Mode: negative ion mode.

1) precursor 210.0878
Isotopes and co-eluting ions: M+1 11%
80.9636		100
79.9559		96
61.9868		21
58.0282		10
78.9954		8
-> Reads as inorganic or metal-containing ion. Estimated probability 0.80. RT 1.7 min. CE 60.

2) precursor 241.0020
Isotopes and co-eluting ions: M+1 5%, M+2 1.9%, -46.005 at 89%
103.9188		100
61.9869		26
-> Reads as inorganic or metal-containing ion. Estimated probability 0.80. RT 1.8 min. CE 60.

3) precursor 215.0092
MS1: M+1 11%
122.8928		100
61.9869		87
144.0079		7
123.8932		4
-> Reads as inorganic or metal-containing ion. Estimated probability 0.80. RT 1.8 min. CE 60.

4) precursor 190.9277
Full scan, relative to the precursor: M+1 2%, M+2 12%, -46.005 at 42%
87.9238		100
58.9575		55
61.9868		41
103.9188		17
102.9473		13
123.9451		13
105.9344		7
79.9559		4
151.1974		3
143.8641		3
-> Reads as inorganic or metal-containing ion. Estimated probability 0.80. RT 1.8 min. CE 60.

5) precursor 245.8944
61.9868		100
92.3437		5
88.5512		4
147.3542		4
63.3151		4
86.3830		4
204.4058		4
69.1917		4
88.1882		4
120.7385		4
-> Reads as inorganic or metal-containing ion. A better scan would help confirm this. Estimated probability 0.78. RT 1.8 min. CE 60.

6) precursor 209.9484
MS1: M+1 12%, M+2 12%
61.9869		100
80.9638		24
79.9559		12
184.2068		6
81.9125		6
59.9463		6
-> Reads as inorganic or metal-containing ion. Estimated probability 0.80. RT 1.9 min. CE 60.

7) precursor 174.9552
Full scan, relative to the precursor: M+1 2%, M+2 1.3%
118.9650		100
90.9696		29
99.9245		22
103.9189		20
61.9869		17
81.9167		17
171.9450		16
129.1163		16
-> Reads as inorganic or metal-containing ion. Estimated probability 0.80. RT 1.9 min. CE 60.

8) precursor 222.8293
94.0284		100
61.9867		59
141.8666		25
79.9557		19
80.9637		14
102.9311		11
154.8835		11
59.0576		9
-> Reads as inorganic or metal-containing ion. Estimated probability 0.80. RT 1.9 min. CE 60.

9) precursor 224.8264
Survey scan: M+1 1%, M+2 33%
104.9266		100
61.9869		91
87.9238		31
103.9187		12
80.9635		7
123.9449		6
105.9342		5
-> Reads as inorganic or metal-containing ion. Estimated probability 0.80. RT 1.9 min. CE 60.

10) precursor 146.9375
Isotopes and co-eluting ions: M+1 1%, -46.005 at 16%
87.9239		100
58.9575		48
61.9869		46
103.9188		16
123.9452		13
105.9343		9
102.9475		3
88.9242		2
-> Reads as inorganic or metal-containing ion. Estimated probability 0.80. RT 1.9 min. CE 60.

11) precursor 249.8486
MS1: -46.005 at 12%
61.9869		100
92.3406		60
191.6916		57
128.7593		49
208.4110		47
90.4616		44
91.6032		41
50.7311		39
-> Reads as inorganic or metal-containing ion. A better scan would help confirm this. Estimated probability 0.78. RT 1.9 min. CE 60.

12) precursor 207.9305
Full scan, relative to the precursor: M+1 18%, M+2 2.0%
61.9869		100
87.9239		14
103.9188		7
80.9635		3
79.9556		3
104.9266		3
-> Reads as inorganic or metal-containing ion. Estimated probability 0.80. RT 1.9 min. CE 60.

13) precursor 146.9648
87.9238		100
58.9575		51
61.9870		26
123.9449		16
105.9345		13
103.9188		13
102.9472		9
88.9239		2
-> Reads as inorganic or metal-containing ion. Estimated probability 0.80. The spectrum may be mixed. RT 1.9 min. CE 60.

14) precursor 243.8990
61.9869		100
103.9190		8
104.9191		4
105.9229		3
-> Reads as inorganic or metal-containing ion. A better scan would help confirm this. Estimated probability 0.78. RT 2.0 min. CE 60.

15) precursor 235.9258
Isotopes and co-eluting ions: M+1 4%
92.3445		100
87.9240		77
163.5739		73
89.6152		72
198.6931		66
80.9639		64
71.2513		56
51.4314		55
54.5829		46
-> Reads as inorganic or metal-containing ion. A better scan would help confirm this. Estimated probability 0.78. RT 2.0 min. CE 60.

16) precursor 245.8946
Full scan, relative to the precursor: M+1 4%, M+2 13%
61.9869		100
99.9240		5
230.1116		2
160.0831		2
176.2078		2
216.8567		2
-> Reads as inorganic or metal-containing ion. Estimated probability 0.65. RT 2.0 min. CE 60.

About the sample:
Species: Rattus norvegicus
MS platform: Thermo Q Exactive Orbitrap
Sample metadata: dose: 0.315 g/kg body weight; time: 2 weeks; health: CCl4-induced liver fibrosis; material: feces; treatment: Rhododendron molle extract; concentration: 0.315g/kg (body weight)
Data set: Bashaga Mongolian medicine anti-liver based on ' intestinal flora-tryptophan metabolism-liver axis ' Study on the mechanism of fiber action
